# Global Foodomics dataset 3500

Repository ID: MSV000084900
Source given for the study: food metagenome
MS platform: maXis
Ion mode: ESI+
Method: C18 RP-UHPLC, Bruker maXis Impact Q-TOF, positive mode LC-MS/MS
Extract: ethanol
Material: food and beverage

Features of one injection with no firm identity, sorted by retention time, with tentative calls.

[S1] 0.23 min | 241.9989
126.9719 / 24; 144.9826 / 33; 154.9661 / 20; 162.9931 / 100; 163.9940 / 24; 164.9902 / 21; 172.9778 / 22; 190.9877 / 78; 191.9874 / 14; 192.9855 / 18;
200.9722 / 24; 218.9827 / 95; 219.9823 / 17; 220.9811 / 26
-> Reads as inorganic or metal-containing ion. Confidence 0.80.

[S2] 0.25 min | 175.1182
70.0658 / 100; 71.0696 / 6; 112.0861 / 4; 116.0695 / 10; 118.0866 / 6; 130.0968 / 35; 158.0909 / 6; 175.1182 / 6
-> Likely Arginine, NC(N)=NCCCC(N)C(=O)O (C6H14N4O2, [M+H]+). Confidence 0.85.
Possible structures for C6H14N4O2 [M+H]+ (probability): Arginine, NC(N)=NCCCC(N)C(=O)O, p=0.85; none of these, p=0.15
Peak assignments: 70.0658 C4H8N+ loss of C2H7N3O2; 112.0861 C5H10N3+ loss of CH5NO2; 116.0695 C5H10NO2+ (piece *CCCC(N)C(=O)O); 118.0866 C5H12NO2+ (piece *CCCC(N)C(=O)O); 130.0968 C5H12N3O+ loss of CH3NO; 158.0909 C6H12N3O2+ loss of NH3; 175.1182 precursor

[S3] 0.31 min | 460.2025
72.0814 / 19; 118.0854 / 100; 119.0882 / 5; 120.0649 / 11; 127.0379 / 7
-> Small ions: 120.0649 C4H10NO3+, 118.0854 C5H12NO2+, 72.0814 C4H10N+.

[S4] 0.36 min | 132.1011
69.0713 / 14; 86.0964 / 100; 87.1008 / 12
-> [M+H]+ of C6H13NO2; a weak lead is Leucine, CC(C)CC(N)C(=O)O or something close to it. Confidence 0.56.
Possible structures for C6H13NO2 [M+H]+ (probability): Leucine, CC(C)CC(N)C(=O)O, p=0.56; Isoleucine, CCC(C)C(N)C(=O)O, p=0.08; none of these, p=0.36
Peak assignments: 86.0964 C5H12N+ loss of CH2O2

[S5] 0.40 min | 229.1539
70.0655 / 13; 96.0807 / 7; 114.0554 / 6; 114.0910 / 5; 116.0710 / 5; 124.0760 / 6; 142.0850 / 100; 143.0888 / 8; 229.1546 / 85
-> Tentatively Tmap, CC(C(=O)N1CCCC1C(=O)[O-])[N+](C)(C)C (C11H21N2O3, [M]+). Confidence 0.69.
Possible structures (probability): Tmap, CC(C(=O)N1CCCC1C(=O)[O-])[N+](C)(C)C as [M]+, p=0.69; C[N+](C)(C)CCC(=O)N1CCCC1C(=O)O as [M]+ (in silico), p=0.03; none of these, p=0.28
Peak assignments: 70.0655 C4H8N+ loss of C7H13NO3; 96.0807 C6H10N+ loss of C5H11NO3; 114.0554 C5H8NO2+ loss of C6H13NO; 114.0910 C6H12NO+ loss of C5H9NO2; 116.0710 C5H10NO2+ loss of C6H11NO; 124.0760 C7H10NO+ loss of C4H11NO2; 142.0850 C7H12NO2+ loss of C4H9NO; 229.1546 precursor

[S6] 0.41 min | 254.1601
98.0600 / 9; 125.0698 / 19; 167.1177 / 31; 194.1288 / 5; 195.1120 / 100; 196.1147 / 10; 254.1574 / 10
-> [M+H]+ of C11H19N5O2; a weak lead is Verpacamide A, NC(N)=NCCCC1NC(=O)C2CCCN2C1=O or something close to it. Confidence 0.68.
Possible structures for C11H19N5O2 [M+H]+ (probability): Verpacamide A, NC(N)=NCCCC1NC(=O)C2CCCN2C1=O, p=0.68; none of these, p=0.32
Peak assignments: 98.0600 C5H8NO+ loss of C6H12N4O; 125.0698 C6H9N2O+ loss of C5H11N3O; 167.1177 C9H15N2O+ loss of C2H5N3O; 194.1288 C10H16N3O+ loss of CH4N2O; 195.1120 C10H15N2O2+ loss of CH5N3; 254.1574 precursor

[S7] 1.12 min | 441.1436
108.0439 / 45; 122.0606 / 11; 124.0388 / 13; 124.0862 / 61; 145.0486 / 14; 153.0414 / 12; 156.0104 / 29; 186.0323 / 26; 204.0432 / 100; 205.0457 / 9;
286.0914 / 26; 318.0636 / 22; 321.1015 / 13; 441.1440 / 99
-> Likely Cc1cc(C)nc(NS(=O)(=O)c2ccc(NC3OC(CO)C(O)C(O)C3O)cc2)n1 (C18H24N4O7S, [M+H]+). Confidence 0.75.
Possible structures for C18H24N4O7S [M+H]+ (probability): Cc1cc(C)nc(NS(=O)(=O)c2ccc(NC3OC(CO)C(O)C(O)C3O)cc2)n1, p=0.75; none of these, p=0.25
Peak assignments: 108.0439 C6H6NO+; 122.0606 C7H8NO+; 124.0388 C6H6NO2+; 124.0862 C6H10N3+ (piece *Nc1nc(C)cc(C)n1); 145.0486 C6H9O4+; 156.0104 C6H6NO2S+; 286.0914 C12H16NO7+ loss of C6H9N3S; 318.0636 C12H16NO7S+ (piece *S(=O)(=O)c1ccc(NC2OC(CO)C(O)C(O)C2O)cc1); 441.1440 precursor

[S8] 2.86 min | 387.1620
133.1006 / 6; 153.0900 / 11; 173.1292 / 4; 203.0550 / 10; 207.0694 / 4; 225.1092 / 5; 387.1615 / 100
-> Likely formula C16H28O9 ([M+Na]+, ion C16H28NaO9+). Another ion of the same compound would help confirm this. Confidence 0.73.
Peak assignments: 133.1006 C10H13+; 153.0900 C9H13O2+; 203.0550 C8H11O6+ loss of C8H17NaO3; 225.1092 C10H18NaO4+ loss of C6H10O5; 387.1615 precursor

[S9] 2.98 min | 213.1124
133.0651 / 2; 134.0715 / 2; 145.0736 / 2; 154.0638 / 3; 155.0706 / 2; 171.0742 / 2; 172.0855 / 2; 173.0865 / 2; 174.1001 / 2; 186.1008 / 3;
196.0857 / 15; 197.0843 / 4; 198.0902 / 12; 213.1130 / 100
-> Likely formula C12H12N4 ([M+H]+, ion C12H13N4+). This scan alone may not settle the call. Confidence 0.89.
Possible structures for C12H12N4 [M+H]+ (probability): CN1c2ccccc2CNc2cncnc21, p=0.35; none of these, p=0.65
Peak assignments: 134.0715 C7H8N3+ loss of C5H5N; 154.0638 C11H8N+ loss of CH5N3; 172.0855 C10H10N3+ loss of C2H3N; 186.1008 C11H12N3+ loss of HCN; 196.0857 C12H10N3+ loss of NH3; 213.1130 precursor

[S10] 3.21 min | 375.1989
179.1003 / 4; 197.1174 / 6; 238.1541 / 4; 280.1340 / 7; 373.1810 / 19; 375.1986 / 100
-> Best ion formula, uncertain: C16H32NaO8+. Another ion of the same compound would help confirm this.

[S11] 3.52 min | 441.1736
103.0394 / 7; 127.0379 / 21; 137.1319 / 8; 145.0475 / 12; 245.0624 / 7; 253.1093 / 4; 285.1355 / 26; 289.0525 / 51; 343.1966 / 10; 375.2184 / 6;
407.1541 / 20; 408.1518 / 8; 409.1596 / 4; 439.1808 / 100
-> Composition C19H30NaO10+; not identified further. This scan alone may not settle the call.

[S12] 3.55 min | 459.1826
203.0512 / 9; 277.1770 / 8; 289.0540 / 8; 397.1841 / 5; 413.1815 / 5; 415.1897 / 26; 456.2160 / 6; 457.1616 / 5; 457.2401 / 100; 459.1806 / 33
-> Composition C19H32NaO11+; not identified further. This scan alone may not settle the call. Much of the strong signal is not assigned to this ion.

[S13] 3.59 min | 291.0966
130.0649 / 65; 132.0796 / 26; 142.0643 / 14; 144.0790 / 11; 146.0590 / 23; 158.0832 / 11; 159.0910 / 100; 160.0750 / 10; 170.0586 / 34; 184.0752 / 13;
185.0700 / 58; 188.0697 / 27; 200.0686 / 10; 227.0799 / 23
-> Tentatively Malonyltryptophan, O=C(O)CC(=O)NC(Cc1c[nH]c2ccccc12)C(=O)O (C14H14N2O5, [M+H]+). Confidence 0.67.
Possible structures for C14H14N2O5 [M+H]+ (probability): Malonyltryptophan, O=C(O)CC(=O)NC(Cc1c[nH]c2ccccc12)C(=O)O, p=0.67; none of these, p=0.33
Peak assignments: 130.0649 C9H8N+ loss of C5H7NO5; 132.0796 C9H10N+ loss of C5H5NO5; 142.0643 C10H8N+ loss of C4H7NO5; 144.0790 C10H10N+ loss of C4H5NO5; 146.0590 C9H8NO+ loss of C5H7NO4; 159.0910 C10H11N2+ loss of C4H4O5; 160.0750 C10H10NO+ loss of C4H5NO4; 170.0586 C11H8NO+ loss of C3H7NO4; 184.0752 C12H10NO+ loss of C2H5NO4; 185.0700 C11H9N2O+ loss of C3H6O4; 188.0697 C11H10NO2+ loss of C3H5NO3; 200.0686 C12H10NO2+ loss of C2H5NO3; 227.0799 C13H11N2O2+ loss of CH2O2 + H2O

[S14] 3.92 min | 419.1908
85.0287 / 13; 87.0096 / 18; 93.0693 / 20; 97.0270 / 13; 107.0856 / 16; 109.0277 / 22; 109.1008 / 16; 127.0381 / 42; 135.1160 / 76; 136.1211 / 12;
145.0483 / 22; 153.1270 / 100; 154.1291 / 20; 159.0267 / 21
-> Likely formula C19H30O10 ([M+H]+, ion C19H31O10+). Confidence 0.73.
Possible structures for C19H30O10 [M+H]+ (probability): CC(C)C1=CC(OC2OC(COC(=O)CC(=O)O)C(O)C(O)C2O)C(C)(O)CC1, p=0.13; CC(C)C1=C(OC2OC(COC(=O)CC(=O)O)C(O)C(O)C2O)CC(C)(O)CC1, p=0.05; none of these, p=0.82
Peak assignments: 85.0287 C4H5O2+; 93.0693 C7H9+; 97.0270 C5H5O2+; 107.0856 C8H11+; 109.0277 C6H5O2+; 109.1008 C8H13+; 127.0381 C6H7O3+; 135.1160 C10H15+; 145.0483 C6H9O4+; 153.1270 C10H17O+; 159.0267 C6H7O5+

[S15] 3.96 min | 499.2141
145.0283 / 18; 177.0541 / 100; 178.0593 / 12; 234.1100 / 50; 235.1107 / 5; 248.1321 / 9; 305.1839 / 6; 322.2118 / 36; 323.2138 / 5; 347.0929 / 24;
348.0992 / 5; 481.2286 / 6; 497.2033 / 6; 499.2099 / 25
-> Likely formula C22H36O11 ([M+Na]+, ion C22H36NaO11+). This scan alone may not settle the call. Confidence 0.90.
Possible structures for C22H36O11 [M+Na]+ (probability): CC(O)(CC(=O)O)CC(=O)OCC1OC(OC2CC3C(O)CC2(C)C3(C)C)C(O)C(O)C1O, p=0.17; none of these, p=0.83
Peak assignments: 145.0283 C9H5O2+; 177.0541 C10H9O3+

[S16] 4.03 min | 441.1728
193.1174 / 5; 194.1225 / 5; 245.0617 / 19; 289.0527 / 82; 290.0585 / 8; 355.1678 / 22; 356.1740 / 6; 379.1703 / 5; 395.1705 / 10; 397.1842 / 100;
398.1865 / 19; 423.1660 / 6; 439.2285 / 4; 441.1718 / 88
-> Likely formula C19H30O10 ([M+Na]+, ion C19H30NaO10+). Confidence 0.89.
Peak assignments: 193.1174 C10H18NaO2+; 245.0617 C8H14NaO7+ loss of C11H16O3; 355.1678 C16H28NaO7+ loss of C3H2O3; 379.1703 C18H28NaO7+ loss of CH2O3; 397.1842 C18H30NaO8+ loss of CO2; 441.1718 precursor

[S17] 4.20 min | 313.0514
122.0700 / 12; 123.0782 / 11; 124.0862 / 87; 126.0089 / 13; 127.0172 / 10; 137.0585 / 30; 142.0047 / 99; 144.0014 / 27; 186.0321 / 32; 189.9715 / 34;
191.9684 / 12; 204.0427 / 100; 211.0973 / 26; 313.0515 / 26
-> Tentatively Cc1cc(C)nc(NS(=O)(=O)c2ccc(N)c(Cl)c2)n1 (C12H13ClN4O2S, [M+H]+). Confidence 0.65.
Possible structures for C12H13ClN4O2S [M+H]+ (probability): Cc1cc(C)nc(NS(=O)(=O)c2ccc(N)c(Cl)c2)n1, p=0.65; Cc1cc(C)nc(NS(=O)(=O)c2ccc(N)cc2Cl)n1, p=0.05; none of these, p=0.30
Peak assignments: 122.0700 C6H8N3+ loss of C6H6ClNO2S; 124.0862 C6H10N3+ loss of C6H4ClNO2S; 126.0089 C6H5ClN+ loss of C6H9N3O2S; 142.0047 C6H5ClNO+ loss of C6H9N3OS; 189.9715 C6H5ClNO2S+ loss of C6H9N3; 211.0973 C12H11N4+ loss of H3ClO2S; 313.0515 precursor

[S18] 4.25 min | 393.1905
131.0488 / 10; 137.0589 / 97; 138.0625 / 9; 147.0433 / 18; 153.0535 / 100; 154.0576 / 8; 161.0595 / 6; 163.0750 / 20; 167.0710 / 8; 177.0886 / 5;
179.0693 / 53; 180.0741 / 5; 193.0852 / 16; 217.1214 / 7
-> Tentatively COc1cc(CCC(O)CC(O)CCc2cc(O)c(O)c(OC)c2)ccc1O (C21H28O7, [M+H]+). Confidence 0.56.
Possible structures for C21H28O7 [M+H]+ (probability): COc1cc(CCC(O)CC(O)CCc2cc(O)c(O)c(OC)c2)ccc1O, p=0.56; COc1ccc(CCC(O)CC(O)CCc2cc(O)c(O)c(OC)c2)cc1O, p=0.06; none of these, p=0.38
Peak assignments: 131.0488 C9H7O+; 147.0433 C9H7O2+; 153.0535 C8H9O3+; 161.0595 C10H9O2+; 163.0750 C10H11O2+; 177.0886 C11H13O2+; 179.0693 C10H11O3+; 193.0852 C11H13O3+; 217.1214 C14H17O2+ loss of C7H12O5

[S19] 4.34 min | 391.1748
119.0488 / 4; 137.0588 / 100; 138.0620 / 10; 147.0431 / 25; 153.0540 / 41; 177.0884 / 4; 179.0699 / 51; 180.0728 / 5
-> Tentatively COc1cc(CCC(=O)CC(O)CCc2cc(O)c(O)c(OC)c2)ccc1O (C21H26O7, [M+H]+). Class: Diarylheptanoids. Confidence 0.62.
Possible structures for C21H26O7 [M+H]+ (probability): COc1cc(CCC(=O)CC(O)CCc2cc(O)c(O)c(OC)c2)ccc1O, p=0.62; COc1cc(CCC(=O)CC(O)CCc2ccc(O)c(OCO)c2)ccc1O, p=0.04; none of these, p=0.34
Peak assignments: 119.0488 C8H7O+; 147.0431 C9H7O2+; 153.0540 C8H9O3+; 179.0699 C10H11O3+

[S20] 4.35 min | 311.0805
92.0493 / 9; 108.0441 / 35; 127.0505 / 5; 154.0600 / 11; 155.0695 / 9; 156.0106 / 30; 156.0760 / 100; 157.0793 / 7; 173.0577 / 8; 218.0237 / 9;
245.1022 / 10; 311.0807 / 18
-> Likely Sulfadimethoxine, COc1cc(NS(=O)(=O)c2ccc(N)cc2)nc(OC)n1 (C12H14N4O4S, [M+H]+). Confidence 0.79.
Possible structures for C12H14N4O4S [M+H]+ (probability): Sulfadimethoxine, COc1cc(NS(=O)(=O)c2ccc(N)cc2)nc(OC)n1, p=0.79; sulphamoprine, COc1cc(OC)nc(NS(=O)(=O)c2ccc(N)cc2)n1, p=0.09; Sulfadoxine, COc1ncnc(NS(=O)(=O)c2ccc(N)cc2)c1OC, p=0.05; none of these, p=0.07
Peak assignments: 92.0493 C6H6N+ (piece *c1ccc(N)cc1); 108.0441 C6H6NO+; 127.0505 C5H7N2O2+ loss of C7H8N2O2S; 154.0600 C6H8N3O2+ (piece *Nc1cc(OC)nc(OC)n1); 155.0695 C8H11O3+ loss of C4H4N4OS; 156.0106 C6H6NO2S+ (piece *S(=O)(=O)c1ccc(N)cc1); 156.0760 C6H10N3O2+ (piece *Nc1cc(OC)nc(OC)n1); 218.0237 C6H8N3O4S+ (piece *S(=O)(=O)Nc1cc(OC)nc(OC)n1); 245.1022 C12H13N4O2+ loss of H2O2S; 311.0807 precursor

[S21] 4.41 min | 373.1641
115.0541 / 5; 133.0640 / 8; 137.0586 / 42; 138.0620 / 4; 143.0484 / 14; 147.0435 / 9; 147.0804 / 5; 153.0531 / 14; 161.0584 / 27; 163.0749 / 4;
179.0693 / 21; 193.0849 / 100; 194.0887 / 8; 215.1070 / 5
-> Tentatively COc1cc(CCC(=O)CC(O)CCc2cc(O)c(O)c(OC)c2)ccc1O (C21H26O7, [M+H-H2O]+). Confidence 0.52.
Possible structures for C21H26O7 [M+H-H2O]+ (probability): COc1cc(CCC(=O)CC(O)CCc2cc(O)c(O)c(OC)c2)ccc1O, p=0.52; none of these, p=0.48
Peak assignments: 115.0541 C9H7+; 133.0640 C9H9O+; 143.0484 C10H7O+; 147.0435 C9H7O2+; 147.0804 C10H11O+; 153.0531 C8H9O3+; 161.0584 C10H9O2+; 163.0749 C10H11O2+; 179.0693 C10H11O3+ loss of C11H14O3; 193.0849 C11H13O3+ loss of C10H12O3; 215.1070 C14H15O2+ loss of C7H10O4

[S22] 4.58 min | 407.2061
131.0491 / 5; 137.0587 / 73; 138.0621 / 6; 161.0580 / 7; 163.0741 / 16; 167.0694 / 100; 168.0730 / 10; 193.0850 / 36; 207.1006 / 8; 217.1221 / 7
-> Tentatively COc1cc(CCC(O)CC(O)CCc2cc(OC)c(O)c(OC)c2)ccc1O (C22H30O7, [M+H]+). Class: Diarylheptanoids. Confidence 0.66.
Possible structures for C22H30O7 [M+H]+ (probability): COc1cc(CCC(O)CC(O)CCc2cc(OC)c(O)c(OC)c2)ccc1O, p=0.66; none of these, p=0.34
Peak assignments: 131.0491 C9H7O+; 161.0580 C10H9O2+; 163.0741 C10H11O2+; 167.0694 C9H11O3+; 193.0850 C11H13O3+; 207.1006 C12H15O3+; 217.1221 C14H17O2+ loss of C8H14O5

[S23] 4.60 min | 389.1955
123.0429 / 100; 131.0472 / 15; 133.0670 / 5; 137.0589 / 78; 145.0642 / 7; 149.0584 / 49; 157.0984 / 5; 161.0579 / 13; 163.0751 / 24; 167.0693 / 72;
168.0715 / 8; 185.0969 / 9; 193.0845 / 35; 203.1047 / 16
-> Likely formula C22H28O6 ([M+H]+, ion C22H29O6+). Confidence 0.82.
Peak assignments: 123.0429 C7H7O2+; 131.0472 C9H7O+; 145.0642 C10H9O+; 149.0584 C9H9O2+; 161.0579 C10H9O2+; 163.0751 C10H11O2+; 167.0693 C9H11O3+; 193.0845 C11H13O3+ loss of C11H16O3; 203.1047 C13H15O2+ loss of C9H14O4

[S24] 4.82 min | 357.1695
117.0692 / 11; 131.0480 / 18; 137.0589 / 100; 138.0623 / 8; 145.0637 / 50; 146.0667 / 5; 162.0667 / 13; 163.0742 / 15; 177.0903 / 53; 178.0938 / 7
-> Likely Hexahydrocurcumin, COc1cc(CCC(=O)CC(O)CCc2ccc(O)c(OC)c2)ccc1O (C21H26O6, [M+H-H2O]+). Confidence 0.72.
Possible structures (probability): Hexahydrocurcumin, COc1cc(CCC(=O)CC(O)CCc2ccc(O)c(OC)c2)ccc1O as [M+H-H2O]+, p=0.72; Gingerenone A, COc1cc(CCC=CC(=O)CCc2ccc(O)c(OC)c2)ccc1O as [M+H]+, p=0.04; none of these, p=0.24
Peak assignments: 117.0692 C9H9+; 131.0480 C9H7O+; 145.0637 C10H9O+; 163.0742 C10H11O2+ loss of C11H14O3; 177.0903 C11H13O2+ loss of C10H12O3

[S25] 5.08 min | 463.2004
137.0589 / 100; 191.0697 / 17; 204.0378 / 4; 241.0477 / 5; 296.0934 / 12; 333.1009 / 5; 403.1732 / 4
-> Formula candidates: C22H31N4O5S+ 0.09.

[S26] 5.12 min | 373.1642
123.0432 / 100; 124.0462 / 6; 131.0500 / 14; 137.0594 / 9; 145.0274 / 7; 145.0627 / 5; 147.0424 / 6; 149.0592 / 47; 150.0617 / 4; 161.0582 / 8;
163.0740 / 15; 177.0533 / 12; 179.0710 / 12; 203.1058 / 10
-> Likely formula C21H24O6 ([M+H]+, ion C21H25O6+). Confidence 0.81.
Peak assignments: 123.0432 C7H7O2+; 145.0274 C9H5O2+; 145.0627 C10H9O+; 147.0424 C9H7O2+; 149.0592 C9H9O2+; 161.0582 C10H9O2+; 163.0740 C10H11O2+; 177.0533 C10H9O3+ loss of C11H16O3; 179.0710 C10H11O3+ loss of C11H14O3; 203.1058 C13H15O2+ loss of C8H10O4

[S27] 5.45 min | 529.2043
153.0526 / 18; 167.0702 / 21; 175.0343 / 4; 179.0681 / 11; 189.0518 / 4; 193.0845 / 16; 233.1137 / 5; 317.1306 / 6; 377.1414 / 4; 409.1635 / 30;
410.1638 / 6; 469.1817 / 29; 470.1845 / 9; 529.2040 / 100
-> [M+Na]+ of C26H34O10; a weak lead is COc1cc(CCC(CC(CCc2cc(OC)c(O)c(OC)c2)OC(C)=O)OC(C)=O)cc(O)c1O or something close to it. Confidence 0.51.
Possible structures for C26H34O10 [M+Na]+ (probability): COc1cc(CCC(CC(CCc2cc(OC)c(O)c(OC)c2)OC(C)=O)OC(C)=O)cc(O)c1O, p=0.40; none of these, p=0.60
Peak assignments: 167.0702 C9H11O3+; 175.0343 C8H8NaO3+; 189.0518 C9H10NaO3+; 193.0845 C11H13O3+; 233.1137 C12H18NaO3+; 469.1817 C24H30NaO8+ loss of C2H4O2; 529.2040 precursor

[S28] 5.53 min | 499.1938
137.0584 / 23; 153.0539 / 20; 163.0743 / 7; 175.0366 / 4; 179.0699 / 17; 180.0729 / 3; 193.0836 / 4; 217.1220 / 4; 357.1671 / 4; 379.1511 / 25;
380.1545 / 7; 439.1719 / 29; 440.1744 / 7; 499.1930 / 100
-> Tentatively COc1cc(CCC(CC(CCc2cc(O)c(O)c(OC)c2)OC(C)=O)OC(C)=O)ccc1O (C25H32O9, [M+Na]+). Class: Diarylheptanoids. Confidence 0.56.
Possible structures for C25H32O9 [M+Na]+ (probability): COc1cc(CCC(CC(CCc2cc(O)c(O)c(OC)c2)OC(C)=O)OC(C)=O)ccc1O, p=0.56; none of these, p=0.44
Peak assignments: 153.0539 C8H9O3+; 163.0743 C10H11O2+; 179.0699 C10H11O3+; 217.1220 C14H17O2+; 499.1930 precursor

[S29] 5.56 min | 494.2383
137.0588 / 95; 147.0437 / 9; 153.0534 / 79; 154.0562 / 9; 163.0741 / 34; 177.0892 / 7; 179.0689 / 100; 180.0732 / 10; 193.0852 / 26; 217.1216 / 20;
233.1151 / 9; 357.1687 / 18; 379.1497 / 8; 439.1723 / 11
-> [M+NH4]+ of C25H32O9; a weak lead is COc1cc(CCC(CC(CCc2cc(O)c(O)c(OC)c2)OC(C)=O)OC(C)=O)ccc1O or something close to it. Class: Diarylheptanoids. Confidence 0.52.
Possible structures for C25H32O9 [M+NH4]+ (probability): COc1cc(CCC(CC(CCc2cc(O)c(O)c(OC)c2)OC(C)=O)OC(C)=O)ccc1O, p=0.39; none of these, p=0.61
Peak assignments: 147.0437 C9H7O2+; 153.0534 C8H9O3+; 163.0741 C10H11O2+; 177.0892 C11H13O2+; 179.0689 C10H11O3+; 193.0852 C11H13O3+; 217.1216 C14H17O2+; 233.1151 C14H17O3+; 357.1687 C21H25O5+ loss of C4H11NO4; 379.1497 C23H23O5+ loss of C2H13NO4
